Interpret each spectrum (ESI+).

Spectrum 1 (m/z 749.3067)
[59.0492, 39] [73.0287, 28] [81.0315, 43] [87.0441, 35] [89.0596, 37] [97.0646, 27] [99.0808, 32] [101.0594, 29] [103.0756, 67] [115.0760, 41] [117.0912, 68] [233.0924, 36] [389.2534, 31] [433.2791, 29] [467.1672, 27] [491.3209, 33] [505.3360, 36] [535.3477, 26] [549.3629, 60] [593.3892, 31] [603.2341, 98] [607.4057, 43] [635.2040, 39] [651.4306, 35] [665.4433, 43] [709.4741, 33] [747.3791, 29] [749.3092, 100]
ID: Low-mass fragments fit 117.0912 C6H13O2+, 115.0760 C6H11O2+, 103.0756 C5H11O2+, 99.0808 C6H11O+, 89.0596 C4H9O2+, 87.0441 C4H7O2+, 73.0287 C3H5O2+, 59.0492 C3H7O+. Possible markers: 89.0596 (polyethylene glycol unit). Formula: undetermined. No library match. Elutes at 2121 s.

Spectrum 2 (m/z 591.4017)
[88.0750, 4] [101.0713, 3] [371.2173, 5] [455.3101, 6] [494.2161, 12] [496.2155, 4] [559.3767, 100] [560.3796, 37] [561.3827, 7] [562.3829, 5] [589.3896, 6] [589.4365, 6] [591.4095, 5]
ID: Ion formula probably C36H56NaO5+. Elutes at 2130 s.
Fragment ions: 559.3767 = C35H52NaO4+ loss of CH4O; 591.4095 = C36H56NaO5+ precursor

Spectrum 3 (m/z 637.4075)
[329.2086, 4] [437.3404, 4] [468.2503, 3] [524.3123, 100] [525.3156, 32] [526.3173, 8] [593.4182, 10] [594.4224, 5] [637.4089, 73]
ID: Ion formula probably C37H58NaO7+. Elutes at 2106 s.
Fragment ions: 329.2086 = C19H30NaO3+; 524.3123 = C30H45NaO6+•; 593.4182 = C36H58NaO5+ loss of CO2; 637.4089 = C37H58NaO7+ precursor

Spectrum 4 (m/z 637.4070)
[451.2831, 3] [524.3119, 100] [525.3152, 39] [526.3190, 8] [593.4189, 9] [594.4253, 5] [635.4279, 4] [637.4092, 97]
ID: Ion formula probably C37H58NaO7+. Elutes at 2109 s.
Fragment ions: 524.3119 = C30H45NaO6+•; 593.4189 = C36H58NaO5+ loss of CO2; 637.4092 = C37H58NaO7+ precursor

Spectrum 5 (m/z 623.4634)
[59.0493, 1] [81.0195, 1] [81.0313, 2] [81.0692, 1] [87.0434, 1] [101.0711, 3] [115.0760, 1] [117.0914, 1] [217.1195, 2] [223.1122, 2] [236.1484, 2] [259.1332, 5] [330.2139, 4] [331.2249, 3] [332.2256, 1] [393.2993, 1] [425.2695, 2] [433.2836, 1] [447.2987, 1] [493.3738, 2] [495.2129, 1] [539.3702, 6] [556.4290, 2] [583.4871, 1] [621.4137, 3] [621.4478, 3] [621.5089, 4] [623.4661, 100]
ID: Low-mass fragments fit 117.0914 C6H13O2+, 115.0760 C6H11O2+, 101.0711 C4H9N2O+, 59.0493 C3H7O+. Formula: undetermined. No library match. Elutes at 2115 s.

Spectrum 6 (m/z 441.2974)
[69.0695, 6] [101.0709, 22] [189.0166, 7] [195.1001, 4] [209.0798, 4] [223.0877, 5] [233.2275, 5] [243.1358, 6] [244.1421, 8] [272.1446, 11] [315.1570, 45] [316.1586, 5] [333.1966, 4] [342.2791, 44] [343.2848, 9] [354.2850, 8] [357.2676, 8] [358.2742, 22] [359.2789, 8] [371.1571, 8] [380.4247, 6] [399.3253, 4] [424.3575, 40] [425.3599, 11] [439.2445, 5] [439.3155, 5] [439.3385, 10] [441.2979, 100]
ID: Tentatively Diisononyl phthalate, CC(C)CCCCCCOC(=O)c1ccccc1C(=O)OCCCCCCC(C)C or a related isomer (C26H42O4, [M+Na]+). Elutes at 2112 s.

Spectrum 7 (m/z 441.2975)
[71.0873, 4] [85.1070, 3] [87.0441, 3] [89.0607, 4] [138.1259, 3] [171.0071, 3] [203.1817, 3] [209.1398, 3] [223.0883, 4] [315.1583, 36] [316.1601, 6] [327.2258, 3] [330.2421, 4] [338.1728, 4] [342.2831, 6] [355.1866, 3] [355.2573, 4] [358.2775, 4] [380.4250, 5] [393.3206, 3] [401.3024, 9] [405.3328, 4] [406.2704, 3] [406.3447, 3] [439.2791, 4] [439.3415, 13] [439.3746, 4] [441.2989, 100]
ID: C26H42NaO4+; most likely C26H42O4 as [M+Na]+. No structure assigned. Elutes at 2107 s.

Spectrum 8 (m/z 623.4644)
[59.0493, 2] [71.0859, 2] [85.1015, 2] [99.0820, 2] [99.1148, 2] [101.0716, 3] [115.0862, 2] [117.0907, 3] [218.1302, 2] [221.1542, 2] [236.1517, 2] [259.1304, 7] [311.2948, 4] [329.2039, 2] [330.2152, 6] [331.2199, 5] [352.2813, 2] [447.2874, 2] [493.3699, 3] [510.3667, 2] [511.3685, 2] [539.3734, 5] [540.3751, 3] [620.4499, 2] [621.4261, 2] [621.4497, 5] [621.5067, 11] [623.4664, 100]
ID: Low-mass fragments fit 115.0862 C5H11N2O+, 101.0716 C4H9N2O+, 85.1015 C6H13+, 71.0859 C5H11+, 59.0493 C3H7O+. Formula: undetermined. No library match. Elutes at 2111 s.

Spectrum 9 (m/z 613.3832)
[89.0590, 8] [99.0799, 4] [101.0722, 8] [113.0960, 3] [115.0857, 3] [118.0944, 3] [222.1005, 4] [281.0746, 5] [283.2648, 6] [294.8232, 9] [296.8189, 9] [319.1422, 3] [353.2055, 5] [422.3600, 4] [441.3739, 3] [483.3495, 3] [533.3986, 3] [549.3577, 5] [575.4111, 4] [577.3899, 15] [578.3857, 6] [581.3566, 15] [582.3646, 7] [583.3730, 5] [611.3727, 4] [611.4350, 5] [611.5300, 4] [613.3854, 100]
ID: Mass differences fit CH2O to 583.3730. Low-mass fragments fit 113.0960 C7H13O+. Formula: undetermined. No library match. Elutes at 2132 s.

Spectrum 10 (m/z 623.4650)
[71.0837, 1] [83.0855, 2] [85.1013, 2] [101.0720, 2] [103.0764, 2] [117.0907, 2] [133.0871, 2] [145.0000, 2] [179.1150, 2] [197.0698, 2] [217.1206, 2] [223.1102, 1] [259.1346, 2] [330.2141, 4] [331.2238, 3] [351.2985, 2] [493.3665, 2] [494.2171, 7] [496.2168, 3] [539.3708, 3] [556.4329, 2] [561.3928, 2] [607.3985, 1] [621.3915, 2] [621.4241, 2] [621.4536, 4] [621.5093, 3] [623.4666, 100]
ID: Low-mass fragments fit 85.1013 C6H13+, 83.0855 C6H11+. Formula: undetermined. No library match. Elutes at 2116 s.

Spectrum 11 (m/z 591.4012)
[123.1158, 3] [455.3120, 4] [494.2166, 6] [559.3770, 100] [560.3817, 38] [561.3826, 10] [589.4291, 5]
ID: Ion formula probably C36H56NaO5+. Elutes at 2131 s.
Fragment ions: 559.3770 = C35H52NaO4+ loss of CH4O

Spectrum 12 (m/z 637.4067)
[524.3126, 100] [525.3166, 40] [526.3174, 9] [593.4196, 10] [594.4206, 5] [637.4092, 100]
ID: Ion formula probably C37H58NaO7+. Elutes at 2108 s.
Fragment ions: 524.3126 = C30H45NaO6+•; 593.4196 = C36H58NaO5+ loss of CO2; 637.4092 = C37H58NaO7+ precursor

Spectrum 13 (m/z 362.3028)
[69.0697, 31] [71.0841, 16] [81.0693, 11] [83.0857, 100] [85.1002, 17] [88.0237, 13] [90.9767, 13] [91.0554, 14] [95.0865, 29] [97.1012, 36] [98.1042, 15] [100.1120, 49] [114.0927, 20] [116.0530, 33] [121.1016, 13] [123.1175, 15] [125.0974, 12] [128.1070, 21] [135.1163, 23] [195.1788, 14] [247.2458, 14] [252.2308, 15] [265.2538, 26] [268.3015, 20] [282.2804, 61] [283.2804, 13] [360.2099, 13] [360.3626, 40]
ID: Low-mass fragments fit 128.1070 C7H14NO+, 123.1175 C9H15+, 121.1016 C9H13+, 100.1120 C6H14N+, 97.1012 C7H13+, 83.0857 C6H11+, 69.0697 C5H9+. Formula: undetermined. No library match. Elutes at 2110 s.

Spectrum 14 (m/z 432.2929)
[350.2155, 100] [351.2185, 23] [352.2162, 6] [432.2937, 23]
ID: Candidate ion formulas, none certain: C26H42NO2S+, score 0.41. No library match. Elutes at 2114 s.

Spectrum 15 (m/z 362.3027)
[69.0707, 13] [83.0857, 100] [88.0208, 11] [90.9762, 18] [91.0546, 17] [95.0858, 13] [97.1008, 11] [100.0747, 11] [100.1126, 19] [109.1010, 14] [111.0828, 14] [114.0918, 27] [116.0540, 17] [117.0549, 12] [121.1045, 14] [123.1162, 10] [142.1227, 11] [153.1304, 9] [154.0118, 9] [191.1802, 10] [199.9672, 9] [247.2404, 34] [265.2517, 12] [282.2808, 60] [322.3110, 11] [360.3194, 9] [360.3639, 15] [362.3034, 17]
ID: Low-mass fragments fit 142.1227 C8H16NO+, 117.0549 C5H9O3+, 114.0918 C6H12NO+, 109.1010 C8H13+, 100.1126 C6H14N+, 97.1008 C7H13+, 95.0858 C7H11+, 91.0546 C7H7+, 83.0857 C6H11+. Possible markers: 91.0546 (benzyl or tropylium). Formula: undetermined. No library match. Elutes at 2111 s.

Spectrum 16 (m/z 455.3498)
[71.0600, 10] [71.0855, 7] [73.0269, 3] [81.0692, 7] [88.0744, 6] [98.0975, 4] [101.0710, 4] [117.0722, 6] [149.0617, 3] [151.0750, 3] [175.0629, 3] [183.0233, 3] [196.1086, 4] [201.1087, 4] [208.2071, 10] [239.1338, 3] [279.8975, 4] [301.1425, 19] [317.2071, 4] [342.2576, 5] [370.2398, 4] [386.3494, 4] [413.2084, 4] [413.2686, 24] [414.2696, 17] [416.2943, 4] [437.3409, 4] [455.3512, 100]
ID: Mass differences fit H2O to 437.3409. Low-mass fragments fit 101.0710 C4H9N2O+, 71.0855 C5H11+, 71.0600 C3H7N2+. Formula: undetermined. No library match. Elutes at 2114 s.

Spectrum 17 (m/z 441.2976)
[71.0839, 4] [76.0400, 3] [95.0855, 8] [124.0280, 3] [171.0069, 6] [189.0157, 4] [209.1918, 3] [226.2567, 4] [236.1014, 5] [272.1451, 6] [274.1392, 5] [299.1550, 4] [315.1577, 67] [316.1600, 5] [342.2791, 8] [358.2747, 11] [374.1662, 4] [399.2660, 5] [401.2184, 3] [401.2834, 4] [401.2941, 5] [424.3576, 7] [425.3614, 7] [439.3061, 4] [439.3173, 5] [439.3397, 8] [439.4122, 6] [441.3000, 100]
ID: C26H42NaO4+; most likely C26H42O4 as [M+Na]+. No structure assigned. Likely class: Benzene and substituted derivatives. Elutes at 2108 s.
Possible structures for C26H42O4 [M+Na]+ (probability): Diisononyl phthalate, CC(C)CCCCCCOC(=O)c1ccccc1C(=O)OCCCCCCC(C)C (0.26); bis(4,5-dimethylheptyl) benzene-1,2-dicarboxylate, CCC(C)C(C)CCCOC(=O)c1ccccc1C(=O)OCCCC(C)C(C)CC (0.05); Bis(3,5,5-trimethylhexyl) phthalate, CC(CCOC(=O)c1ccccc1C(=O)OCCC(C)CC(C)(C)C)CC(C)(C)C (0.05); Dinonyl phthalate, CCCCCCCCCOC(=O)c1ccccc1C(=O)OCCCCCCCCC (0.04); bis(3,4,4-trimethylhexyl) benzene-1,2-dicarboxylate, CCC(C)(C)C(C)CCOC(=O)c1ccccc1C(=O)OCCC(C)C(C)(C)CC (0.04); none of these (0.56)
Fragment ions: 95.0855 = C7H11+; 189.0157 = C8H6NaO4+; 315.1577 = C17H24NaO4+; 441.3000 = C26H42NaO4+ precursor

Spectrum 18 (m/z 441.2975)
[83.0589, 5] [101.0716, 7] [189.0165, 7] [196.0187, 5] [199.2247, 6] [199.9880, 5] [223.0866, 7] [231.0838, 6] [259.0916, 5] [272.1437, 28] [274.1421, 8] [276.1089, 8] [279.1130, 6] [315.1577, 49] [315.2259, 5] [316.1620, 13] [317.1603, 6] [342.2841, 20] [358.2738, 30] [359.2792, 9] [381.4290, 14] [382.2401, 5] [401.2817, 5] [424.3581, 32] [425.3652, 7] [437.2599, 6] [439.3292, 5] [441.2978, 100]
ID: Tentatively Diisononyl phthalate, CC(C)CCCCCCOC(=O)c1ccccc1C(=O)OCCCCCCC(C)C or a related isomer (C26H42O4, [M+Na]+). Elutes at 2110 s.

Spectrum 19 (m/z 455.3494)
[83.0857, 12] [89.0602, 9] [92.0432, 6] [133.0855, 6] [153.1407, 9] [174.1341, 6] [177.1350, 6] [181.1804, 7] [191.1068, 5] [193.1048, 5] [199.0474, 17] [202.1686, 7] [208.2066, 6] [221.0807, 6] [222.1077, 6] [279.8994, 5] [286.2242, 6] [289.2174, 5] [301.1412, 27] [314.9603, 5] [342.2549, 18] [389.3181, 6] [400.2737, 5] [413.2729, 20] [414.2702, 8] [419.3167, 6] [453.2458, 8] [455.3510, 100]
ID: Ion formula probably C30H47O3+. This spectrum alone may not be enough to confirm it. Elutes at 2120 s.

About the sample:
Species: Pseudomonas aurantiaca
MS platform: maXis
Preparation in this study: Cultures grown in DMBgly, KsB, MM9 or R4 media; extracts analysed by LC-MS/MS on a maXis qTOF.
Strain: PB-St2
Medium: KsB
Title: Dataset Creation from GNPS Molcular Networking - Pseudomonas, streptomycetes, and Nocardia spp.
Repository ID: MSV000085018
